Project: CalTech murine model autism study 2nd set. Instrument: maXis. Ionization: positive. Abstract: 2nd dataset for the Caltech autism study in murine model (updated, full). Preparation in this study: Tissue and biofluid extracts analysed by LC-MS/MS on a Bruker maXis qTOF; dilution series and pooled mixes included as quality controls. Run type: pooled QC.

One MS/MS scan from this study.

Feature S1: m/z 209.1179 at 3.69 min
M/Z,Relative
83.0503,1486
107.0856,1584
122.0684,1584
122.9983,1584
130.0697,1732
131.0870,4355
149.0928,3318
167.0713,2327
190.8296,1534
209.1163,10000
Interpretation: The ion is C12H17O3+.
